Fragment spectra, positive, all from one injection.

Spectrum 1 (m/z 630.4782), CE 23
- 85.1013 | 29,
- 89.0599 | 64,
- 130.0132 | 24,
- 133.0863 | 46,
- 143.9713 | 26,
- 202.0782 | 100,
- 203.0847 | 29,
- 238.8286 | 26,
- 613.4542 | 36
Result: Tentative composition C31H68NO11+. (p = 0.74). Retention 1649 s.
Assigned peaks: 203.0847 C16H11+; 133.0863 C6H13O3+; 89.0599 C4H9O2+; 85.1013 C6H13+

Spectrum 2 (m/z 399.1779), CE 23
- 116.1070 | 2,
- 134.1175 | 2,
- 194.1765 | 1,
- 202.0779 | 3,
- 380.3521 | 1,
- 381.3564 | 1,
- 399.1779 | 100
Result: Tentative composition C21H28NaO6+. This ion alone may not settle the call. Retention 1656 s.

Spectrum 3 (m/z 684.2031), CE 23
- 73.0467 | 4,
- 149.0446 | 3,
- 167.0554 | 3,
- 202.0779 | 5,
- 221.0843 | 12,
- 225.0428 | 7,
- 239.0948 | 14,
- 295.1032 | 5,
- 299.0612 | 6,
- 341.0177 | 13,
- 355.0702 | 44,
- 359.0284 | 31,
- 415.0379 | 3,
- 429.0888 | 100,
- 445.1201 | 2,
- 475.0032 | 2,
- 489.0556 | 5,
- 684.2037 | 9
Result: Reads as siloxane background ion. (p = 0.95). Retention 1654 s.

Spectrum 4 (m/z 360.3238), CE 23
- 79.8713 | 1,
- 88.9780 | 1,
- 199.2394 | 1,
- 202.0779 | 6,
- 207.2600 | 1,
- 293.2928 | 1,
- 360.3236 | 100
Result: The ion is C22H43NNaO+. This ion alone may not settle the call. Retention 1659 s.

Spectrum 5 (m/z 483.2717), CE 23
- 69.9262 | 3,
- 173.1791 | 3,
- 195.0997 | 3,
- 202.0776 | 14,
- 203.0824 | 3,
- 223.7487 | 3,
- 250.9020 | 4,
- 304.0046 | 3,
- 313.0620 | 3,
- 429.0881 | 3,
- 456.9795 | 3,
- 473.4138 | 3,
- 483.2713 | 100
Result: Tentative composition C27H40NaO6+. This ion alone may not settle the call. Retention 1660 s.

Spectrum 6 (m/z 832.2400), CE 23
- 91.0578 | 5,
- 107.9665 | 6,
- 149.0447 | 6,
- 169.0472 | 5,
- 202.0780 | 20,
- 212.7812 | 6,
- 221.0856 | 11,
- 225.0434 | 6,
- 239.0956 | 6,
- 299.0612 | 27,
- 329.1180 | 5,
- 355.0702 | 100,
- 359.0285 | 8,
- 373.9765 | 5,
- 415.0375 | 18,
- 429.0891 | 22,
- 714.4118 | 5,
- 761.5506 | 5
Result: Reads as siloxane background ion. (p = 0.95). Retention 1656 s.

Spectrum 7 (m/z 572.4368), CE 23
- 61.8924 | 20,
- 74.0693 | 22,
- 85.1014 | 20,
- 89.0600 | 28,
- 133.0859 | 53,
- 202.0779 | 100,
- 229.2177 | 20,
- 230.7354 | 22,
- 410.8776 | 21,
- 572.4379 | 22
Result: Tentative composition C28H62NO10+. Retention 1659 s.

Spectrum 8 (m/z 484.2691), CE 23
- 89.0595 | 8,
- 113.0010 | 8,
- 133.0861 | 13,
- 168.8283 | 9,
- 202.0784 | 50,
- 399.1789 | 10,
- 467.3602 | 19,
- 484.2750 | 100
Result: Unknown. Retention 1649 s.

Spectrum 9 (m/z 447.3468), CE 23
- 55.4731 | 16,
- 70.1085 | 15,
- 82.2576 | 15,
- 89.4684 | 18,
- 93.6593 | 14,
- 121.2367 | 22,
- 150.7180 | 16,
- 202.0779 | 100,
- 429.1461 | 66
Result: Tentative composition C28H47O4+. This ion alone may not settle the call. Some main peaks are unassigned, so the spectrum may be mixed. Retention 1649 s.

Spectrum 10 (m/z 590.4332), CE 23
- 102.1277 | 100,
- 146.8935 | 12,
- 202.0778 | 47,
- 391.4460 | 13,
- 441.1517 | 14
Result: Candidate ion formulas, none certain: C35H61NO4P+, score 0.11. Retention 1658 s.

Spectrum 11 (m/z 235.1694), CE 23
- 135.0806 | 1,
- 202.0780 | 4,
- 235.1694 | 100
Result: Tentative composition C15H23O2+. A better scan would help confirm this. Retention 1650 s.

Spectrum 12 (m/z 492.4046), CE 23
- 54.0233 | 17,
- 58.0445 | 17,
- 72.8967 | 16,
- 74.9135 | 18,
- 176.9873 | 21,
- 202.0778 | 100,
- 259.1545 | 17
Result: Tentative composition C30H54NO4+. A better scan would help confirm this. Retention 1650 s.

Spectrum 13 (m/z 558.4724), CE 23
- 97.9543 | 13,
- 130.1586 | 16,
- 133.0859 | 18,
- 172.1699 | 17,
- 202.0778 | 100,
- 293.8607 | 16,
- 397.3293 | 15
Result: Tentative composition C32H64NO6+. Retention 1655 s.

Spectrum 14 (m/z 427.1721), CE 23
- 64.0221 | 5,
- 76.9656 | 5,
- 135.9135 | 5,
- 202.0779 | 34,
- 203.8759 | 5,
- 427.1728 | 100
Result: Tentative composition C22H28NaO7+. This ion alone may not settle the call. (p = 0.66). Retention 1658 s.

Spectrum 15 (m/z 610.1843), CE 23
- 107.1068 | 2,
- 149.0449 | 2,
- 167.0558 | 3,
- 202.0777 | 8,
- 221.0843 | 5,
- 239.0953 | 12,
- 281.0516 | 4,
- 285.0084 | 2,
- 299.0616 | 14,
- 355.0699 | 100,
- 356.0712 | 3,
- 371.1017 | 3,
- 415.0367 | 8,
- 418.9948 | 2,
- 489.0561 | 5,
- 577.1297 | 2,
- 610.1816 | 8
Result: Reads as siloxane background ion. (p = 0.95). Retention 1658 s.

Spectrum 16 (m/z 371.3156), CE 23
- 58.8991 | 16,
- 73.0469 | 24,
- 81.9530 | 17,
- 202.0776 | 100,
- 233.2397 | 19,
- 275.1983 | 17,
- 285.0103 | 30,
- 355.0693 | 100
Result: Reads as siloxane background ion. (p = 0.95). Retention 1657 s.

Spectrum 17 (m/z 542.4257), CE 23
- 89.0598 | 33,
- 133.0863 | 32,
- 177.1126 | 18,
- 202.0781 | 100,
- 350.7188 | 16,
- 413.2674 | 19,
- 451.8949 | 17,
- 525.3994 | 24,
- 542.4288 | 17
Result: Neutral losses: NH3 to 525.3994. Retention 1650 s.

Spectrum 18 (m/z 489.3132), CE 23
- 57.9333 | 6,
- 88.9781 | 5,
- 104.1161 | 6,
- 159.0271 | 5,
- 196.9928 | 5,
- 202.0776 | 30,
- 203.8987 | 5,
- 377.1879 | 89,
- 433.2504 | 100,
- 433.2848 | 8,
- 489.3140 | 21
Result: Tentative composition C29H46O4P+. A better scan would help confirm this. (p = 0.74) The spectrum may be mixed. Retention 1653 s.
Assigned peaks: 489.3140 C29H46O4P+ precursor; 433.2504 C25H38O4P+ (C4H8 lost); 377.1879 C21H30O4P+

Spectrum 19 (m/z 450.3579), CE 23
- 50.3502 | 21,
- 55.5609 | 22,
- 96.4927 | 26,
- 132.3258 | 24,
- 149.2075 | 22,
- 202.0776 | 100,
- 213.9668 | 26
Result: Tentative composition C27H48NO4+. A better scan would help confirm this. Some main peaks are unassigned, so the spectrum may be mixed. Retention 1656 s.

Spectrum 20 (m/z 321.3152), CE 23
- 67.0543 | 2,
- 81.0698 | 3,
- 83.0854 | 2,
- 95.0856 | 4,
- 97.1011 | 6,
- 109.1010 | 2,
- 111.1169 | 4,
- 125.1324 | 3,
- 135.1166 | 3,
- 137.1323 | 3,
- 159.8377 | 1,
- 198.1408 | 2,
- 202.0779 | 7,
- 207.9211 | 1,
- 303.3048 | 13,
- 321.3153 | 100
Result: Likely the lipid FA 22:1 (C22H42O2, [M+H-H2O]+). (p = 0.87). Retention 1653 s.
Assigned peaks: 321.3153 C22H41O+ precursor; 303.3048 C22H39+ (H2O lost); 137.1323 C10H17+; 135.1166 C10H15+; 125.1324 C9H17+; 111.1169 C8H15+; 109.1010 C8H13+; 97.1011 C7H13+; 95.0856 C7H11+; 83.0854 C6H11+; 81.0698 C6H9+; 67.0543 C5H7+

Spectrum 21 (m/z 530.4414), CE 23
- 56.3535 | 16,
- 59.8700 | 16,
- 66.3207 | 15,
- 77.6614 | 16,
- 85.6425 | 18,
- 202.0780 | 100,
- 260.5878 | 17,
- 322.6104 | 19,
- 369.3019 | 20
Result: Tentative composition C30H60NO6+. A better scan would help confirm this. Retention 1653 s.

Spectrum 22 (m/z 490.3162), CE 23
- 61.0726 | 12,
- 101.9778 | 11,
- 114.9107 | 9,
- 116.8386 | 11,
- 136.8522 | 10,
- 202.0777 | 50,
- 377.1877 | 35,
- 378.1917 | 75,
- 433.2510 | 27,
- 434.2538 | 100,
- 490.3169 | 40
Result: Tentative composition C29H46O4P+. What was isolated is the M+1 isotope of that ion. Retention 1657 s.

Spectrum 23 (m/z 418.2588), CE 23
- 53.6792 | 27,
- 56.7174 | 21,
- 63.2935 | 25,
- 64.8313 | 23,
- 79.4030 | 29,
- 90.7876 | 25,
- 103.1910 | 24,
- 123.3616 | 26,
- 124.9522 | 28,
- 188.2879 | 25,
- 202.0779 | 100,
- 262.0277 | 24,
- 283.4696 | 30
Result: Tentative composition C24H36NO5+. This ion alone may not settle the call. Some main peaks are unassigned, so the spectrum may be mixed. Retention 1655 s.

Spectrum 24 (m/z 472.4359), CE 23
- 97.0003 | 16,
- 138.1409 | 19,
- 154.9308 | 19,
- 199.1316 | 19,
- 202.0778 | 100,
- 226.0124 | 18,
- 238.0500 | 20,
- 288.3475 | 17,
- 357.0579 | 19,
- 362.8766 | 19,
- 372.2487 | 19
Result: Tentative composition C28H58NO4+. Retention 1654 s.

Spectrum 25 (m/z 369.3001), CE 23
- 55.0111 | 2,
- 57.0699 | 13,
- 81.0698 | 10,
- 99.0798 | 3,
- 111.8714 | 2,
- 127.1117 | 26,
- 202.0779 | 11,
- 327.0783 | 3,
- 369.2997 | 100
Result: Tentative composition C22H41O4+. Retention 1659 s.
Assigned peaks: 369.2997 C22H41O4+ precursor; 127.1117 C8H15O+; 99.0798 C6H11O+; 81.0698 C6H9+; 57.0699 C4H9+

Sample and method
Source: Homo sapiens
MS platform: Thermo Orbitrap Exploris 240
Material: cultured fibroblast cells
Time: 24 hours post infection
Strain: HFF-hTERT fibroblasts
Treatment: HCMV infection (TB40/E-GFP)
Study: Measuring PC synthesis via Land Cycle in HCMV infected fibroblasts using labeled LPC(17:0).
